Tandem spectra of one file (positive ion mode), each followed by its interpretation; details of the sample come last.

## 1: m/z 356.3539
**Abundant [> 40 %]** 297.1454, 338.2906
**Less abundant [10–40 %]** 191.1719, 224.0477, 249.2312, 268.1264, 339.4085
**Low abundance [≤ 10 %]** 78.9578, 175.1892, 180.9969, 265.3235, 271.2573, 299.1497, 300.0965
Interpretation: Ion formula probably C22H46NO2+. Some main peaks are unassigned, so the spectrum may be mixed. Elutes at 0.0 min.

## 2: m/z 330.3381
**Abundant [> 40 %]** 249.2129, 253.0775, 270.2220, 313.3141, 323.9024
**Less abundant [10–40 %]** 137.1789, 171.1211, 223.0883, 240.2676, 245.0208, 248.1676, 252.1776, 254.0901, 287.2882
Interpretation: Ion formula probably C20H44NO2+. Some main peaks are unassigned, so the spectrum may be mixed. Elutes at 0.0 min.

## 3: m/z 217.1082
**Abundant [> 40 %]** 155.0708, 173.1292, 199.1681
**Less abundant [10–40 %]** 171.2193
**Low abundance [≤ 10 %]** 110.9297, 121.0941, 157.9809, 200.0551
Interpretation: By mass alone: 155.0708 C8H11O3+. Elutes at 0.1 min.

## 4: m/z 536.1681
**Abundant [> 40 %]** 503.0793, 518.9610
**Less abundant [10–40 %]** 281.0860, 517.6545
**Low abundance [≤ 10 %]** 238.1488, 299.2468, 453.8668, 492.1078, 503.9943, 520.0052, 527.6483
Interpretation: Reads as siloxane background ion. A better scan would help confirm this. Elutes at 0.2 min.

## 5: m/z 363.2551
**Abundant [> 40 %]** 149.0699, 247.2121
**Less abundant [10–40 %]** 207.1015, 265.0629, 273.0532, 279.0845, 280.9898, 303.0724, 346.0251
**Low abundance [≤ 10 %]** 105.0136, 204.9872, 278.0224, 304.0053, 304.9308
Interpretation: Ion formula probably C22H35O4+. A better scan would help confirm this. Some main peaks are unassigned, so the spectrum may be mixed. Elutes at 0.2 min.

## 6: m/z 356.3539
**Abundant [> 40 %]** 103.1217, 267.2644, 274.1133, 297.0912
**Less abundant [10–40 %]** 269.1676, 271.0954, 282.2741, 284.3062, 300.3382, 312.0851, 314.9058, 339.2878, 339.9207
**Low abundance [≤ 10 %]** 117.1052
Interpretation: Ion formula probably C22H46NO2+. Some main peaks are unassigned, so the spectrum may be mixed. Elutes at 0.2 min.

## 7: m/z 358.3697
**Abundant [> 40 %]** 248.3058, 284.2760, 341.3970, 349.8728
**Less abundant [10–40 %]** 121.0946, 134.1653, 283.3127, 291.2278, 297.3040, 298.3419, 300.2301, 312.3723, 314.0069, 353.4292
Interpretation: Ion formula probably C22H48NO2+. A better scan would help confirm this. Some main peaks are unassigned, so the spectrum may be mixed. Elutes at 0.3 min.

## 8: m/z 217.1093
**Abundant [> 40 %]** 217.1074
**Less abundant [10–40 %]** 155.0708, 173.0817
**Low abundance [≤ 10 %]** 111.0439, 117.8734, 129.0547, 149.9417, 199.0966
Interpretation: By mass alone: 173.0817 C8H13O4+, 155.0708 C8H11O3+. Elutes at 0.3 min.

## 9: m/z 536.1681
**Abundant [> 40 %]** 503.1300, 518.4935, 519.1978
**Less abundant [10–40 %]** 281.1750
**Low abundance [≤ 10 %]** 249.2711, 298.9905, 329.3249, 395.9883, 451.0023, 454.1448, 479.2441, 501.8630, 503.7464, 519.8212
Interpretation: Reads as siloxane background ion. A better scan would help confirm this. Elutes at 0.3 min.

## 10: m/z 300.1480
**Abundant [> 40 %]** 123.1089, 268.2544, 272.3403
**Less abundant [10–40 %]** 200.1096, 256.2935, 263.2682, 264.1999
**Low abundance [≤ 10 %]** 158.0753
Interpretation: Ion formula probably C14H23ClN3O2+. A better scan would help confirm this. Some main peaks are unassigned, so the spectrum may be mixed. Elutes at 0.4 min.

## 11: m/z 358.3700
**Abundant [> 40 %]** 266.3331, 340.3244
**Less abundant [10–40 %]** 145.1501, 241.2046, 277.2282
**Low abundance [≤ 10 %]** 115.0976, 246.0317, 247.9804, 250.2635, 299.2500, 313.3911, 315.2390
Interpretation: Ion formula probably C22H48NO2+. A better scan would help confirm this. Some main peaks are unassigned, so the spectrum may be mixed. Elutes at 0.4 min.

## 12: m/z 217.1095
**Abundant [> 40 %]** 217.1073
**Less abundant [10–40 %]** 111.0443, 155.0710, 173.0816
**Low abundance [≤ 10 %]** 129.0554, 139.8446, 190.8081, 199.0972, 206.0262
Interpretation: By mass alone: 173.0816 C8H13O4+, 155.0710 C8H11O3+, 129.0554 C6H9O3+. Elutes at 0.5 min.

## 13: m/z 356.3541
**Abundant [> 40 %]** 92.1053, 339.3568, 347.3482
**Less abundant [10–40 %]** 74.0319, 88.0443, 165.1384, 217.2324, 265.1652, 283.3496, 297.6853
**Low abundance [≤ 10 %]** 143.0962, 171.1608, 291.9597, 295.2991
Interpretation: Ion formula C22H46NO2+; adduct and structure open. A better scan would help confirm this. Some main peaks are unassigned, so the spectrum may be mixed. Elutes at 0.6 min.

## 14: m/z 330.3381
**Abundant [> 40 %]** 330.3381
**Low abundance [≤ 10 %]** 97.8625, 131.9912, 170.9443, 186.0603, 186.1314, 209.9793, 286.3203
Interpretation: Ion formula probably C20H44NO2+. Elutes at 0.6 min.

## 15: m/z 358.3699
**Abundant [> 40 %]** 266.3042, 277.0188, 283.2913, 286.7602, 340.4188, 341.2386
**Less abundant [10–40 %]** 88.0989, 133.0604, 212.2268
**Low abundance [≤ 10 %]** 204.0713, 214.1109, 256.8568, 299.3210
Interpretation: Ion formula probably C22H48NO2+. A better scan would help confirm this. Some main peaks are unassigned, so the spectrum may be mixed. Elutes at 0.6 min.

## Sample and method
Organism: Homo sapiens
Mass spectrometer: LTQ Orbitrap Velos
Preparation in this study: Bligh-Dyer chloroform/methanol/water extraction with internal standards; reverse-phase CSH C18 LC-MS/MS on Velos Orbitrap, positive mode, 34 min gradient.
Material: cells
Strain: HEK293T
Time: 48 h
Treatment: viral protein S plasmid
Title: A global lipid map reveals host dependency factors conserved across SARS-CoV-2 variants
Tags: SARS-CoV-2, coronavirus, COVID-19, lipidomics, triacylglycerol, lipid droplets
